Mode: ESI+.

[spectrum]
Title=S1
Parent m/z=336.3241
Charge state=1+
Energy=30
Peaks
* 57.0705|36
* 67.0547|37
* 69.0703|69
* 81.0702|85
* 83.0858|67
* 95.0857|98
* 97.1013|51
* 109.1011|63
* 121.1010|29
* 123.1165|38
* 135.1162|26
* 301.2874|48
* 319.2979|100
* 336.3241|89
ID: Tentatively the lipid FA 22:2 amide (C22H41NO, [M+H]+). Confidence 0.61. Elutes at 774 s.
Fragment ions: m/z 336.3241 C22H42NO+ (precursor) | m/z 319.2979 C22H39O+ (loss of NH3) | m/z 135.1162 C10H15+ | m/z 123.1165 C9H15+ | m/z 121.1010 C9H13+ | m/z 109.1011 C8H13+ | m/z 97.1013 C7H13+ | m/z 95.0857 C7H11+ | m/z 83.0858 C6H11+ | m/z 81.0702 C6H9+ | m/z 69.0703 C5H9+ | m/z 67.0547 C5H7+ | m/z 57.0705 C4H9+

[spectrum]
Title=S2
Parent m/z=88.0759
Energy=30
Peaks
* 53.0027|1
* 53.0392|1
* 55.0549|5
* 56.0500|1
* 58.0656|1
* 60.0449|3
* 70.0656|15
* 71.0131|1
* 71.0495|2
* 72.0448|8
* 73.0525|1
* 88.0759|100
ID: Ion C4H10NO+, likely [M+H]+ of C4H9NO; structure open. Confidence 0.86. The spectrum may be mixed. Elutes at 775 s.
Chance of each structure for C4H9NO [M+H]+: Dimethylacetamide, CC(=O)N(C)C: 0.32 | Isobutyramide, CC(C)C(N)=O: 0.13 | Butyramide, CCCC(N)=O: 0.07 | 2-methylazetidin-2-ol, CC1(O)CCN1: 0.06 | 2-amino-2-methylcyclopropan-1-ol, CC1(N)CC1O: 0.04 | something else: 0.38
Fragment ions: m/z 88.0759 C4H10NO+ (precursor) | m/z 72.0448 C3H6NO+ (loss of CH4) | m/z 71.0495 C4H7O+ (loss of NH3) | m/z 70.0656 C4H8N+ (loss of H2O) | m/z 60.0449 C2H6NO+ (loss of C2H4) | m/z 56.0500 C3H6N+ (loss of CH4O) | m/z 53.0392 C4H5+ (loss of H2O + NH3)

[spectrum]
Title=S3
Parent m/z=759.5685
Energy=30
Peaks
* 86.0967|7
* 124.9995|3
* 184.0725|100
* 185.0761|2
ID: Tentatively the lipid PC 34:2 (C42H80NO8P, [M+H]+). What was isolated is the M+1 isotope of that ion. Confidence 0.50. Elutes at 775 s.

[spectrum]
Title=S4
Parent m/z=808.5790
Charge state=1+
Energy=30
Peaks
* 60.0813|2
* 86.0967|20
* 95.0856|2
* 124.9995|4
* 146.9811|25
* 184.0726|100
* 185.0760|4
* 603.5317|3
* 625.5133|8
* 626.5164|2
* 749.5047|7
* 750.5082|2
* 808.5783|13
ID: Tentative composition C44H84NNaO8P+. Confidence 0.52. Elutes at 775 s.
Fragment ions: m/z 808.5783 C44H84NNaO8P+ (precursor) | m/z 146.9811 C2H5NaO4P+ | m/z 86.0967 C5H12N+

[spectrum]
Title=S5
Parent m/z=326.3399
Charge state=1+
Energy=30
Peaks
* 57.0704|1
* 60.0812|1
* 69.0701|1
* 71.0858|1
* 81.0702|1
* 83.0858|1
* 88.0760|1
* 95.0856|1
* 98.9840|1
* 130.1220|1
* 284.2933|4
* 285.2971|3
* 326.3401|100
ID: Ion C21H44NO+, likely [M+H]+ of C21H43NO; structure open. Confidence 0.92. Elutes at 776 s.
Fragment ions: m/z 326.3401 C21H44NO+ (precursor) | m/z 130.1220 C7H16NO+ | m/z 95.0856 C7H11+ | m/z 88.0760 C4H10NO+ | m/z 83.0858 C6H11+ | m/z 81.0702 C6H9+ | m/z 71.0858 C5H11+ | m/z 69.0701 C5H9+ | m/z 60.0812 C3H10N+ | m/z 57.0704 C4H9+

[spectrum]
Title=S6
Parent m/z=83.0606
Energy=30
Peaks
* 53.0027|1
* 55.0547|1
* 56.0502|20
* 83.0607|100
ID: Ion C4H7N2+, likely [M+H]+ of C4H6N2; structure open. Confidence 0.73. Elutes at 777 s.
Chance of each structure for C4H6N2 [M+H]+: Fomepizole, Cc1cn[nH]c1: 0.23 | 4-methylimidazole, Cc1cnc[nH]1: 0.06 | 1-Methylimidazole, Cn1ccnc1: 0.05 | 2-Methylimidazole, Cc1ncc[nH]1: 0.04 | something else: 0.62
Fragment ions: m/z 83.0607 C4H7N2+ (precursor) | m/z 56.0502 C3H6N+ (loss of HCN)

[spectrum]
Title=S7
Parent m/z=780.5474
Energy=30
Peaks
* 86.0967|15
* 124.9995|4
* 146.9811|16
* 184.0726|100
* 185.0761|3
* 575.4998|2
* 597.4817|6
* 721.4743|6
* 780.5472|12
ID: Tentative composition C42H80NNaO8P+. Confidence 0.62. Elutes at 778 s.
Fragment ions: m/z 780.5472 C42H80NNaO8P+ (precursor) | m/z 721.4743 C39H71NaO8P+ (loss of C3H9N) | m/z 146.9811 C2H5NaO4P+ | m/z 86.0967 C5H12N+

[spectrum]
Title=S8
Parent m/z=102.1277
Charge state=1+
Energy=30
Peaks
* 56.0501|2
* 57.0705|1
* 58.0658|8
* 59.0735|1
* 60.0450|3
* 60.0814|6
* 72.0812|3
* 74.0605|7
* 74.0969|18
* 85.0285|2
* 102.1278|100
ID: Likely Triethylamine, CCN(CC)CC (C6H15N, [M+H]+). Class: Organonitrogen compounds. Confidence 0.73. Elutes at 778 s.
Chance of each structure for C6H15N [M+H]+: Triethylamine, CCN(CC)CC: 0.73 | something else: 0.27
Fragment ions: m/z 102.1278 C6H16N+ (precursor) | m/z 74.0969 C4H12N+ (loss of C2H4) | m/z 72.0812 C4H10N+ (loss of C2H6) | m/z 60.0814 C3H10N+ (loss of C3H6) | m/z 58.0658 C3H8N+ (loss of C3H8) | m/z 57.0705 C4H9+ (loss of C2H7N)

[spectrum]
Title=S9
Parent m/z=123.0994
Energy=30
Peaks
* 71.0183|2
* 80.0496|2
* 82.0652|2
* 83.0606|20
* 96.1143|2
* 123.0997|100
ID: Tentative composition C8H12N+. What was isolated is the M+1 isotope of that ion. The spectrum may be mixed. Elutes at 778 s.

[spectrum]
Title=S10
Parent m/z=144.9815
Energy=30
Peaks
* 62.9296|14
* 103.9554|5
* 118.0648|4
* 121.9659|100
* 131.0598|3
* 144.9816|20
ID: Reads as inorganic or metal-containing ion. Confidence 0.80. Elutes at 779 s.

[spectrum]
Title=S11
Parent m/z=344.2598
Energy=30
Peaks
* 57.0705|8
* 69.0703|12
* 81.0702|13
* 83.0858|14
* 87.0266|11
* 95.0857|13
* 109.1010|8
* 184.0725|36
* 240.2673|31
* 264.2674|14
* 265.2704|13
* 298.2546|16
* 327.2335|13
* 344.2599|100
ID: Mass differences fit NH3 to 327.2335, CH2O2 to 298.2546. Small ions: 109.1010 C8H13+, 95.0857 C7H11+, 83.0858 C6H11+, 81.0702 C6H9+, 69.0703 C5H9+. Elutes at 780 s.

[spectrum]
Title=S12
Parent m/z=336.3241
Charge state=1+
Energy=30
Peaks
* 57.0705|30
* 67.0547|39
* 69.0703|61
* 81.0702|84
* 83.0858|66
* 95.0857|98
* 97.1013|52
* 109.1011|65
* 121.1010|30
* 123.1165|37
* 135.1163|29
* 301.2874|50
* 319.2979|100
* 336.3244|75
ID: The ion is C22H42NO+. Confidence 0.99. Elutes at 781 s.
Fragment ions: m/z 336.3244 C22H42NO+ (precursor) | m/z 135.1163 C10H15+ | m/z 123.1165 C9H15+ | m/z 121.1010 C9H13+ | m/z 109.1011 C8H13+ | m/z 97.1013 C7H13+ | m/z 95.0857 C7H11+ | m/z 83.0858 C6H11+ | m/z 81.0702 C6H9+ | m/z 69.0703 C5H9+ | m/z 67.0547 C5H7+ | m/z 57.0705 C4H9+

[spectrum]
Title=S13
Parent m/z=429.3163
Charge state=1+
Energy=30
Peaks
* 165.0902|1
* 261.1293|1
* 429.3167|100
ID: The ion is C22H46NaO6+. Another ion of the same compound would help confirm this. Elutes at 781 s.

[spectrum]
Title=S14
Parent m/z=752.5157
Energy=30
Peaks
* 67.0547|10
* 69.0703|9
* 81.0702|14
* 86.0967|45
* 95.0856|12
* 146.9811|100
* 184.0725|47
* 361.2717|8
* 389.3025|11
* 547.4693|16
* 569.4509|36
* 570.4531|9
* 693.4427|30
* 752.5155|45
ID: The ion is C40H76NNaO8P+. Confidence 0.93. Elutes at 781 s.
Fragment ions: m/z 752.5155 C40H76NNaO8P+ (precursor) | m/z 547.4693 C33H64NaO4+ | m/z 389.3025 C23H42NaO3+ | m/z 361.2717 C21H38NaO3+ | m/z 146.9811 C2H5NaO4P+ | m/z 95.0856 C7H11+ | m/z 86.0967 C5H12N+ | m/z 81.0702 C6H9+ | m/z 69.0703 C5H9+ | m/z 67.0547 C5H7+

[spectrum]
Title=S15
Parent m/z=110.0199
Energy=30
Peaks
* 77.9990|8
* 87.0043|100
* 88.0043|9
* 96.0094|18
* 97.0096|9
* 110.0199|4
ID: Probably not a sample metabolite as such: magnesium adduct ion, MgC2H4N3O+. Confidence 0.92. Elutes at 782 s.

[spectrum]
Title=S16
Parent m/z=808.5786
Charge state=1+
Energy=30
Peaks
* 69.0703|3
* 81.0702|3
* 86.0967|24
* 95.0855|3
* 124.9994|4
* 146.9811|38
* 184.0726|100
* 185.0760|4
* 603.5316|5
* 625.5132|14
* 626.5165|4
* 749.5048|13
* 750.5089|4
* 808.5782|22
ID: Tentative composition C44H84NNaO8P+. Confidence 0.52. Elutes at 782 s.
Fragment ions: m/z 808.5782 C44H84NNaO8P+ (precursor) | m/z 603.5316 C37H72NaO4+ | m/z 146.9811 C2H5NaO4P+ | m/z 86.0967 C5H12N+

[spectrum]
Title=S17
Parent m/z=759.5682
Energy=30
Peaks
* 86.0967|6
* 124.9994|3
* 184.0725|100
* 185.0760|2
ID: Tentatively the lipid PC 34:2 (C42H80NO8P, [M+H]+). What was isolated is the M+1 isotope of that ion. Confidence 0.50. Elutes at 782 s.

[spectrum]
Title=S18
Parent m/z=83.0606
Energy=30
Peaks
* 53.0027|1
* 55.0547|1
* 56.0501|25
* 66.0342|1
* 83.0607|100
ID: Ion C4H7N2+, likely [M+H]+ of C4H6N2; structure open. Confidence 0.73. Elutes at 784 s.
Chance of each structure for C4H6N2 [M+H]+: Fomepizole, Cc1cn[nH]c1: 0.23 | 4-methylimidazole, Cc1cnc[nH]1: 0.06 | 1-Methylimidazole, Cn1ccnc1: 0.05 | 2-Methylimidazole, Cc1ncc[nH]1: 0.04 | something else: 0.62
Fragment ions: m/z 83.0607 C4H7N2+ (precursor) | m/z 56.0501 C3H6N+ (loss of HCN)

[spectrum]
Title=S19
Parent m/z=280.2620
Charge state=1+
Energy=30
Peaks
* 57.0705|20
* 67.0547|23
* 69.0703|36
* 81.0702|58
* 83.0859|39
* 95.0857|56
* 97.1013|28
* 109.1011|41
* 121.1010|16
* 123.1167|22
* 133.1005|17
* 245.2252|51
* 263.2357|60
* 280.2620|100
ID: The ion is C18H34NO+. Confidence 1.00. Elutes at 784 s.
Fragment ions: m/z 280.2620 C18H34NO+ (precursor) | m/z 263.2357 C18H31O+ (loss of NH3) | m/z 245.2252 C18H29+ (loss of H2O + NH3) | m/z 133.1005 C10H13+ | m/z 123.1167 C9H15+ | m/z 121.1010 C9H13+ | m/z 109.1011 C8H13+ | m/z 97.1013 C7H13+ | m/z 95.0857 C7H11+ | m/z 83.0859 C6H11+ | m/z 81.0702 C6H9+ | m/z 69.0703 C5H9+ | m/z 67.0547 C5H7+ | m/z 57.0705 C4H9+

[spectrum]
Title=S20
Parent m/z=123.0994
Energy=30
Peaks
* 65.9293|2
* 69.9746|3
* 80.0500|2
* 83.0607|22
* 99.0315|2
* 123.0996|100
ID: Tentative composition C8H12N+. What was isolated is the M+1 isotope of that ion. The spectrum may be mixed. Elutes at 785 s.

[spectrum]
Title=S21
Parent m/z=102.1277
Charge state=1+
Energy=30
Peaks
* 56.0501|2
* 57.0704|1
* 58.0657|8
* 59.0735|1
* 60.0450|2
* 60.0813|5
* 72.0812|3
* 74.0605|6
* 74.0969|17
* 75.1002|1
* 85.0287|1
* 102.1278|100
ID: Likely Triethylamine, CCN(CC)CC (C6H15N, [M+H]+). Class: Organonitrogen compounds. Confidence 0.73. Elutes at 785 s.
Chance of each structure for C6H15N [M+H]+: Triethylamine, CCN(CC)CC: 0.73 | something else: 0.27
Fragment ions: m/z 102.1278 C6H16N+ (precursor) | m/z 74.0969 C4H12N+ (loss of C2H4) | m/z 72.0812 C4H10N+ (loss of C2H6) | m/z 60.0813 C3H10N+ (loss of C3H6) | m/z 58.0657 C3H8N+ (loss of C3H8) | m/z 57.0704 C4H9+ (loss of C2H7N)

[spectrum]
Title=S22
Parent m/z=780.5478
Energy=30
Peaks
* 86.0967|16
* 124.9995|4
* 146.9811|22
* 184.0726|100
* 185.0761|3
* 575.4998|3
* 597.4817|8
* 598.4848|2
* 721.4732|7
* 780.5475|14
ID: Tentative composition C42H80NNaO8P+. Confidence 0.62. Elutes at 785 s.
Fragment ions: m/z 780.5475 C42H80NNaO8P+ (precursor) | m/z 146.9811 C2H5NaO4P+ | m/z 86.0967 C5H12N+

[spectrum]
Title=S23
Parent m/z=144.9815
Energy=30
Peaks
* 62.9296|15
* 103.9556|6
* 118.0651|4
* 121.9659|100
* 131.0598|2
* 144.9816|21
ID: Reads as inorganic or metal-containing ion. Confidence 0.80. Elutes at 785 s.

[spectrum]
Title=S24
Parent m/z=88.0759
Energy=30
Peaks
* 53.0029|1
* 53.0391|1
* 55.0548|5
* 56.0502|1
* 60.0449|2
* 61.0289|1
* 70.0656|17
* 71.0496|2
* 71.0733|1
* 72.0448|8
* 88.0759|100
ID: Ion C4H10NO+, likely [M+H]+ of C4H9NO; structure open. Confidence 0.80. The spectrum may be mixed. Elutes at 786 s.
Fragment ions: m/z 88.0759 C4H10NO+ (precursor) | m/z 72.0448 C3H6NO+ (loss of CH4) | m/z 71.0496 C4H7O+ (loss of NH3) | m/z 70.0656 C4H8N+ (loss of H2O) | m/z 60.0449 C2H6NO+ (loss of C2H4) | m/z 56.0502 C3H6N+ (loss of CH4O) | m/z 53.0391 C4H5+ (loss of H2O + NH3)

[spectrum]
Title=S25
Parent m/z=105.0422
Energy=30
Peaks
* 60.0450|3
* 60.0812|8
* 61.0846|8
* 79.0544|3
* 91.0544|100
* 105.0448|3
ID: Not annotated. Elutes at 787 s.

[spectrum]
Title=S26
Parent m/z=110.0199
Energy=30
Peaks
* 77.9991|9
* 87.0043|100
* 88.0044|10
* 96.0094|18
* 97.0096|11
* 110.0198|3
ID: Probably not a sample metabolite as such: magnesium adduct ion, MgC2H4N3O+. This scan alone may not settle the call. Confidence 0.90. Elutes at 787 s.

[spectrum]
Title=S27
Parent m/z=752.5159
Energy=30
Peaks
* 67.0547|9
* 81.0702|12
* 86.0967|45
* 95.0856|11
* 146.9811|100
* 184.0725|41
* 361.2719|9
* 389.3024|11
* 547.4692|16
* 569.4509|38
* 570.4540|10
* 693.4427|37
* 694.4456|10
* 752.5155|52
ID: Ion C40H76NNaO8P+, likely [M+Na]+ of C40H76NO8P; structure open. Class: Glycerophospholipids. Confidence 0.86. Elutes at 787 s.
Fragment ions: m/z 752.5155 C40H76NNaO8P+ (precursor) | m/z 547.4692 C33H64NaO4+ | m/z 389.3024 C23H42NaO3+ | m/z 361.2719 C21H38NaO3+ | m/z 146.9811 C2H5NaO4P+ | m/z 95.0856 C7H11+ | m/z 86.0967 C5H12N+ | m/z 81.0702 C6H9+ | m/z 67.0547 C5H7+

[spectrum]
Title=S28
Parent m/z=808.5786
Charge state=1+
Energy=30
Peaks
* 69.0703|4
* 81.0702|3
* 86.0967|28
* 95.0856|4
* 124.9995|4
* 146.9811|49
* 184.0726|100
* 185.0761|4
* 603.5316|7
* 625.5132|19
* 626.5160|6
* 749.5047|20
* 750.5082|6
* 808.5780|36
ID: Tentative composition C44H84NNaO8P+. This scan alone may not settle the call. Confidence 0.75. Elutes at 788 s.
Fragment ions: m/z 808.5780 C44H84NNaO8P+ (precursor) | m/z 603.5316 C37H72NaO4+ | m/z 146.9811 C2H5NaO4P+ | m/z 95.0856 C7H11+ | m/z 86.0967 C5H12N+

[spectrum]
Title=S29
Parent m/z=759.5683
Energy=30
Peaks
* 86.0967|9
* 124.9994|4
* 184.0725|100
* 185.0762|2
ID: Tentatively the lipid PC 34:2 (C42H80NO8P, [M+H]+). What was isolated is the M+1 isotope of that ion. Confidence 0.50. Elutes at 788 s.

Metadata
Species: Homo sapiens
This injection: material: colorectal cancer cells; strain: RKO; treatment: nicotinamide 10 mM for 6 h, then pyruvate deprivation; time: 72 h pyruvate deprivation; genotype: SIRT3 knockdown (shSIRT3); method: positive mode, HSS T3 reversed phase
Dataset: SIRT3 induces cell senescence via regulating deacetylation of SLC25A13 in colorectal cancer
